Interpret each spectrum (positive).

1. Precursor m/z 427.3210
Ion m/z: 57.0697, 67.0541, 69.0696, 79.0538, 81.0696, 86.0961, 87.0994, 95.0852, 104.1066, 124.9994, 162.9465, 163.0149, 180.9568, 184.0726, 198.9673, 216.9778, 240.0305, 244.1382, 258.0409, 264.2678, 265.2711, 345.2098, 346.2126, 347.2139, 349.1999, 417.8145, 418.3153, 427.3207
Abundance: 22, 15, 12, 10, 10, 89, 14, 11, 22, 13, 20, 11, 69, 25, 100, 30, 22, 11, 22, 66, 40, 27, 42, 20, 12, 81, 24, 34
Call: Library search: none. Formula: undetermined. Fragments with one fitting formula: 104.1066 C5H14NO+, 95.0852 C7H11+, 86.0961 C5H12N+, 81.0696 C6H9+, 79.0538 C6H7+, 69.0696 C5H9+, 67.0541 C5H7+, 57.0697 C4H9+. Eluted at 16.9 min.

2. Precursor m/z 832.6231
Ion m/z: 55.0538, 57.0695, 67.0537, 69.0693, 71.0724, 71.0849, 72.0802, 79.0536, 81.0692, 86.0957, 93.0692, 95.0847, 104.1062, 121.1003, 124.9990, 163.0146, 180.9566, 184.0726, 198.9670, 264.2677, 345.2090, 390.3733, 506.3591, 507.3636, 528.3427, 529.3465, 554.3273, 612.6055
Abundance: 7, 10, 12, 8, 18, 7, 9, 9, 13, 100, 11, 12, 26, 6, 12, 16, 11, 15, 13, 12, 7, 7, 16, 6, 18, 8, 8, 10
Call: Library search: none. Formula: undetermined. Fragments with one fitting formula: 121.1003 C9H13+, 104.1062 C5H14NO+, 95.0847 C7H11+, 93.0692 C7H9+, 86.0957 C5H12N+, 81.0692 C6H9+, 79.0536 C6H7+, 72.0802 C4H10N+, 71.0849 C5H11+, 69.0693 C5H9+, 67.0537 C5H7+, 57.0695 C4H9+, 55.0538 C4H7+. Eluted at 16.8 min.

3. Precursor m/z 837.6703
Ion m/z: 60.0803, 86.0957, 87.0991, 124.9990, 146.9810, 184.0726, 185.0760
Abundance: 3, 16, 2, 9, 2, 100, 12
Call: Ion formula probably C47H93N2NaO6P+. What was isolated is the M+2 isotope of that ion. Eluted at 16.9 min.

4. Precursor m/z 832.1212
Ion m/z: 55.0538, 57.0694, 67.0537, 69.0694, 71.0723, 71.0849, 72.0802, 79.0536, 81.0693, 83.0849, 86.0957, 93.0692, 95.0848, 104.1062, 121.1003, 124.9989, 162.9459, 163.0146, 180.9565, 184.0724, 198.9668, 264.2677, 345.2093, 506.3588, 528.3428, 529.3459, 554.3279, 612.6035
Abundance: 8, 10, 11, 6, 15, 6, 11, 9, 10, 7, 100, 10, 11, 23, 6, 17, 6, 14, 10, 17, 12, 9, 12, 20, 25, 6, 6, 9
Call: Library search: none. Formula: undetermined. Fragments with one fitting formula: 121.1003 C9H13+, 104.1062 C5H14NO+, 95.0848 C7H11+, 93.0692 C7H9+, 86.0957 C5H12N+, 83.0849 C6H11+, 81.0693 C6H9+, 79.0536 C6H7+, 72.0802 C4H10N+, 71.0849 C5H11+, 69.0694 C5H9+, 67.0537 C5H7+, 57.0694 C4H9+, 55.0538 C4H7+. Eluted at 16.9 min.

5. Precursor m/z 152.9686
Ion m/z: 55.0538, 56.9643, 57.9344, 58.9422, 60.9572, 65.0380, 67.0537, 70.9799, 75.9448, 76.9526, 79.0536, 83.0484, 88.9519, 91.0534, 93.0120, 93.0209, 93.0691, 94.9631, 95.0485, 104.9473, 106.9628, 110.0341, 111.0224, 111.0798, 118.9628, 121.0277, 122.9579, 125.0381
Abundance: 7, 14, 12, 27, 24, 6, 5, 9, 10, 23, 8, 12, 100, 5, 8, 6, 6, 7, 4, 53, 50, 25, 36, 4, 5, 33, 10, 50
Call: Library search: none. Formula: undetermined. Precursor loses CH2O to 122.9579, CH2O2 to 106.9628, CH2O2 + H2O to 88.9519. Eluted at 16.8 min.

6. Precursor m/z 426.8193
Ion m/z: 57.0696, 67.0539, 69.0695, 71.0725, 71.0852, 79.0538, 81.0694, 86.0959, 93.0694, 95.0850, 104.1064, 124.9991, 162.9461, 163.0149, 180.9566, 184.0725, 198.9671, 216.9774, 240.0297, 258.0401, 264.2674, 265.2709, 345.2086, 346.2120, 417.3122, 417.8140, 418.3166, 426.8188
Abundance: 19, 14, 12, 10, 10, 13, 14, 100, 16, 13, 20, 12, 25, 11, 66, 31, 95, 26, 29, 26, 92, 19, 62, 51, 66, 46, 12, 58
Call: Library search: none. Formula: undetermined. Fragments with one fitting formula: 104.1064 C5H14NO+, 95.0850 C7H11+, 93.0694 C7H9+, 86.0959 C5H12N+, 81.0694 C6H9+, 79.0538 C6H7+, 71.0852 C5H11+, 69.0695 C5H9+, 67.0539 C5H7+, 57.0696 C4H9+. Eluted at 16.9 min.

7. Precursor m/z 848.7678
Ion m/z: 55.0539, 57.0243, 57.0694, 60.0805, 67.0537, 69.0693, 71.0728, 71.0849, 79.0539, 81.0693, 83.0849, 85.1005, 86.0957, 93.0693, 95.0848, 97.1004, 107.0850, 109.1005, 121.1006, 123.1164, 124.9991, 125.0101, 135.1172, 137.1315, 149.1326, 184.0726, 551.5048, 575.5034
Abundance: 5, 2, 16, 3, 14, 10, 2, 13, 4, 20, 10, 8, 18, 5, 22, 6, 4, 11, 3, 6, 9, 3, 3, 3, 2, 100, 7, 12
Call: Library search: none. Formula: undetermined. Fragments with one fitting formula: 123.1164 C9H15+, 109.1005 C8H13+, 97.1004 C7H13+, 95.0848 C7H11+, 93.0693 C7H9+, 86.0957 C5H12N+, 85.1005 C6H13+, 83.0849 C6H11+, 81.0693 C6H9+, 71.0849 C5H11+, 69.0693 C5H9+, 67.0537 C5H7+, 57.0694 C4H9+, 55.0539 C4H7+. Eluted at 17.1 min.

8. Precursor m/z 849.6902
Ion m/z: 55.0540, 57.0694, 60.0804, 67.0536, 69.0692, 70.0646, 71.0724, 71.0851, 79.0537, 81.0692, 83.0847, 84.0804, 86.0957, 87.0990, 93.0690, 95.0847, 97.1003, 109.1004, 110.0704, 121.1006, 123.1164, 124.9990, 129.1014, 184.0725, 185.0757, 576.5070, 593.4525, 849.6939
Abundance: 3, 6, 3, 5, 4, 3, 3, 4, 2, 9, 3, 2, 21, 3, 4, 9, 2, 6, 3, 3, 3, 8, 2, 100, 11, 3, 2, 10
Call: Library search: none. Formula: undetermined. Fragments with one fitting formula: 109.1004 C8H13+, 95.0847 C7H11+, 86.0957 C5H12N+, 81.0692 C6H9+, 57.0694 C4H9+. Eluted at 16.7 min.

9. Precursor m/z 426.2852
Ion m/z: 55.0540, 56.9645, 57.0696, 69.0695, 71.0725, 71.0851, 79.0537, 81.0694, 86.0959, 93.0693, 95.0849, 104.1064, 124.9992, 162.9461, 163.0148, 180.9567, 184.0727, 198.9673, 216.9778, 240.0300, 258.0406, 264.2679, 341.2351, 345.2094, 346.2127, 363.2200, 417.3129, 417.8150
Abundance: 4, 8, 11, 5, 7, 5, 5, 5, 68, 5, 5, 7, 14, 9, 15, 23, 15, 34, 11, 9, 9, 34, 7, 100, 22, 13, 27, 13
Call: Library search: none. Formula: undetermined. Fragments with one fitting formula: 104.1064 C5H14NO+, 95.0849 C7H11+, 86.0959 C5H12N+, 81.0694 C6H9+, 71.0851 C5H11+, 57.0696 C4H9+. Eluted at 16.8 min.

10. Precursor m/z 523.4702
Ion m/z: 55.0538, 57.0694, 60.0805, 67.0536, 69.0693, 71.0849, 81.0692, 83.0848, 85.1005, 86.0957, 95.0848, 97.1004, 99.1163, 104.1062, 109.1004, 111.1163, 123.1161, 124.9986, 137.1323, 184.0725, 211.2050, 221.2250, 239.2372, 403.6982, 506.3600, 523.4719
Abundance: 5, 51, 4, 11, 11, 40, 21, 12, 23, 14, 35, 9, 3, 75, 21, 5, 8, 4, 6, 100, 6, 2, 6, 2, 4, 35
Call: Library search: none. Formula: undetermined. Fragments with one fitting formula: 123.1161 C9H15+, 109.1004 C8H13+, 104.1062 C5H14NO+, 97.1004 C7H13+, 95.0848 C7H11+, 86.0957 C5H12N+, 85.1005 C6H13+, 83.0848 C6H11+, 81.0692 C6H9+, 71.0849 C5H11+, 69.0693 C5H9+, 67.0536 C5H7+, 57.0694 C4H9+, 55.0538 C4H7+. Eluted at 16.8 min.

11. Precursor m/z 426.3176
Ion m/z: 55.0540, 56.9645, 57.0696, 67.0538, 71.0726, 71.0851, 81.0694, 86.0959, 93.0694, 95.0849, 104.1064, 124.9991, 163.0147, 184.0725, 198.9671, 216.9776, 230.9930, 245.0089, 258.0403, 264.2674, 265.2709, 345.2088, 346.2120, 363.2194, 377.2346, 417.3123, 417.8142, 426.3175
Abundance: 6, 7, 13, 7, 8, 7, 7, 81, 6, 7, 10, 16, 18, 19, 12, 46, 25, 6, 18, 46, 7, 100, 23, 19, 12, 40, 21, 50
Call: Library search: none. Formula: undetermined. Fragments with one fitting formula: 104.1064 C5H14NO+, 95.0849 C7H11+, 93.0694 C7H9+, 86.0959 C5H12N+, 81.0694 C6H9+, 71.0851 C5H11+, 67.0538 C5H7+, 57.0696 C4H9+, 55.0540 C4H7+. Eluted at 16.9 min.

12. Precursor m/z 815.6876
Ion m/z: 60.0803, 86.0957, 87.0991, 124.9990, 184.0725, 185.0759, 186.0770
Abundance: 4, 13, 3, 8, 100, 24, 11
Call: Likely the lipid SM 42:2;O2 (C47H93N2O6P, [M+H]+). What was isolated is the M+2 isotope of that ion. Eluted at 16.8 min.

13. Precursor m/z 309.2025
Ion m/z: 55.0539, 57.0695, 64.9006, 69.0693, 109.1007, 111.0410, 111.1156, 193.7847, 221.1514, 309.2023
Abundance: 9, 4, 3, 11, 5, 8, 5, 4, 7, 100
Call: Likely 2,2,4-Trimethyl-1,3-pentadienol diisobutyrate, CC(C)C(=O)OCC(C)(C)C(OC(=O)C(C)C)C(C)C (C16H30O4, [M+Na]+). Eluted at 16.8 min.
Chance of each structure for C16H30O4 [M+Na]+: 0.79 2,2,4-Trimethyl-1,3-pentadienol diisobutyrate, CC(C)C(=O)OCC(C)(C)C(OC(=O)C(C)C)C(C)C; 0.08 (3-butanoyloxy-2,2,4-trimethylpentyl) butanoate, CCCC(=O)OCC(C)(C)C(OC(=O)CCC)C(C)C; 0.05 2,4,4-trimethylpentane-1,3-diyl bis(2-methylpropanoate), CC(C)C(=O)OCC(C)C(OC(=O)C(C)C)C(C)(C)C; 0.08 something else
Peak formulas, by exact mass: 55.0539 C4H7+; 57.0695 C4H9+; 69.0693 C5H9+; 109.1007 C8H13+; 111.0410 C4H8NaO2+; 111.1156 C8H15+; 221.1514 C14H21O2+ (loss of C2H9NaO2); 309.2023 precursor

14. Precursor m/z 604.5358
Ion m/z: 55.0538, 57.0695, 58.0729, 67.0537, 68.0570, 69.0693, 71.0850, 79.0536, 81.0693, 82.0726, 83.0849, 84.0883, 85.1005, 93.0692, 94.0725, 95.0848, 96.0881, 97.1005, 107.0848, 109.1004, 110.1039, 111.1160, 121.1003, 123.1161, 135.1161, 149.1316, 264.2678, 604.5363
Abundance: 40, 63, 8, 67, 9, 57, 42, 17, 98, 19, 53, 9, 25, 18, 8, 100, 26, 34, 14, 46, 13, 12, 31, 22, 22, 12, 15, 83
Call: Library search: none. Formula: undetermined. Fragments with one fitting formula: 149.1316 C11H17+, 135.1161 C10H15+, 123.1161 C9H15+, 121.1003 C9H13+, 111.1160 C8H15+, 109.1004 C8H13+, 107.0848 C8H11+, 97.1005 C7H13+, 95.0848 C7H11+, 93.0692 C7H9+, 85.1005 C6H13+, 83.0849 C6H11+, 81.0693 C6H9+, 79.0536 C6H7+, 71.0850 C5H11+, 69.0693 C5H9+, 67.0537 C5H7+, 57.0695 C4H9+, 55.0538 C4H7+. Eluted at 16.9 min.

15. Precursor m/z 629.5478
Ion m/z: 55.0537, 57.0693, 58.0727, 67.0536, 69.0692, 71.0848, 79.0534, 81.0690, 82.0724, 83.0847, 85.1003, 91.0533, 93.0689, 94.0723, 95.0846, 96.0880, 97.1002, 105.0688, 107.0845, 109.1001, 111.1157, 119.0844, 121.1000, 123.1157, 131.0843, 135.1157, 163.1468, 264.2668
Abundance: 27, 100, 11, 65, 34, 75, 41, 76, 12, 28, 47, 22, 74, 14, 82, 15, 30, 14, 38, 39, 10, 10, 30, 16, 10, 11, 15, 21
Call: Ion formula probably C41H73O4+. Eluted at 16.9 min.
Peak formulas, by exact mass: 55.0537 C4H7+; 57.0693 C4H9+; 67.0536 C5H7+; 69.0692 C5H9+; 71.0848 C5H11+; 79.0534 C6H7+; 81.0690 C6H9+; 83.0847 C6H11+; 85.1003 C6H13+; 91.0533 C7H7+; 93.0689 C7H9+; 95.0846 C7H11+; 97.1002 C7H13+; 105.0688 C8H9+; 107.0845 C8H11+; 109.1001 C8H13+; 111.1157 C8H15+; 119.0844 C9H11+; 121.1000 C9H13+; 123.1157 C9H15+; 131.0843 C10H11+; 135.1157 C10H15+; 163.1468 C12H19+

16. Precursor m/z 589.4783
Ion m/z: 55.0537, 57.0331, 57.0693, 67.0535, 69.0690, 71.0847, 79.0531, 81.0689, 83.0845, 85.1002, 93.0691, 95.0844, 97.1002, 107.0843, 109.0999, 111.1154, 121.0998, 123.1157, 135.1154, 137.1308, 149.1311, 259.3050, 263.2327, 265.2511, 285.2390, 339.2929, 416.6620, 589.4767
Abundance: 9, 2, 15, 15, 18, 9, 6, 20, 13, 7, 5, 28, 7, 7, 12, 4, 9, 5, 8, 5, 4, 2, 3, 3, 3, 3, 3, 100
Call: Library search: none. Tentative formulas, best first: C35H66NaO5+ (93% of fragment height). Fragments with one fitting formula: 149.1311 C11H17+, 135.1154 C10H15+, 123.1157 C9H15+, 121.0998 C9H13+, 109.0999 C8H13+, 107.0843 C8H11+, 97.1002 C7H13+, 95.0844 C7H11+, 93.0691 C7H9+, 85.1002 C6H13+, 83.0845 C6H11+, 81.0689 C6H9+, 79.0531 C6H7+, 71.0847 C5H11+, 69.0690 C5H9+, 67.0535 C5H7+, 57.0693 C4H9+, 57.0331 C3H5O+, 55.0537 C4H7+. Eluted at 17.0 min.

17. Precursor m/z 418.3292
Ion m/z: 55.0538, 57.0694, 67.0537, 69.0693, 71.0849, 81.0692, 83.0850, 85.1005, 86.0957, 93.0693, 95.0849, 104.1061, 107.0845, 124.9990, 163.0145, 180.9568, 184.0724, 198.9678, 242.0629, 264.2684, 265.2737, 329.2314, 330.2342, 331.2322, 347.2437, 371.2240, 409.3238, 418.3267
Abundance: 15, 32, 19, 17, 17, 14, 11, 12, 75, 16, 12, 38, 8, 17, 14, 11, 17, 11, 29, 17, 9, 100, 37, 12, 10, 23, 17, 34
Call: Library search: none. Tentative formulas, best first: C26H44NO3+ (59% of fragment height). Fragments with one fitting formula: 107.0845 C8H11+, 104.1061 C5H14NO+, 95.0849 C7H11+, 93.0693 C7H9+, 86.0957 C5H12N+, 85.1005 C6H13+, 83.0850 C6H11+, 81.0692 C6H9+, 71.0849 C5H11+, 69.0693 C5H9+, 67.0537 C5H7+, 57.0694 C4H9+, 55.0538 C4H7+. Eluted at 16.9 min.

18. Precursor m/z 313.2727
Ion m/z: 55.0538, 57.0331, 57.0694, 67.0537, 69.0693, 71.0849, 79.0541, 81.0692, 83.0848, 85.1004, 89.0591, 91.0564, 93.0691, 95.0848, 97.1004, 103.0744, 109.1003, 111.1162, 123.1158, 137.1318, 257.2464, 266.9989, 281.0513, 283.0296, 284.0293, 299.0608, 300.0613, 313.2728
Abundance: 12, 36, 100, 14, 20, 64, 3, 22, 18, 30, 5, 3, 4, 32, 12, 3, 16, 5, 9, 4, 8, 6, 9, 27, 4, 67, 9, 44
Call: A weak lead: MG 16:0, C19H38O4, [M+H-H2O]+. Eluted at 17.0 min.
Peak formulas, by exact mass: 55.0538 C4H7+; 57.0331 C3H5O+; 57.0694 C4H9+; 67.0537 C5H7+; 69.0693 C5H9+; 71.0849 C5H11+; 81.0692 C6H9+; 83.0848 C6H11+; 85.1004 C6H13+; 95.0848 C7H11+; 97.1004 C7H13+; 109.1003 C8H13+; 111.1162 C8H15+; 123.1158 C9H15+; 137.1318 C10H17+; 257.2464 C16H33O2+ (loss of C3H4O); 313.2728 precursor

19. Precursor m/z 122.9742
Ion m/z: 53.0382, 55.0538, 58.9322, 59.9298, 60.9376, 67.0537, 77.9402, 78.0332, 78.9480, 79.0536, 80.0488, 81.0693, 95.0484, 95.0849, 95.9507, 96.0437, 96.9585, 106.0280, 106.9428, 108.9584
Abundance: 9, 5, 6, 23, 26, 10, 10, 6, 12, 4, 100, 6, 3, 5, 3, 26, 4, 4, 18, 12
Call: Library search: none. Formula: undetermined. Eluted at 16.8 min.

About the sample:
Instrument: Orbitrap Fusion Lumos
Method: C18 HSS T3, positive mode
Run type: blank
Study: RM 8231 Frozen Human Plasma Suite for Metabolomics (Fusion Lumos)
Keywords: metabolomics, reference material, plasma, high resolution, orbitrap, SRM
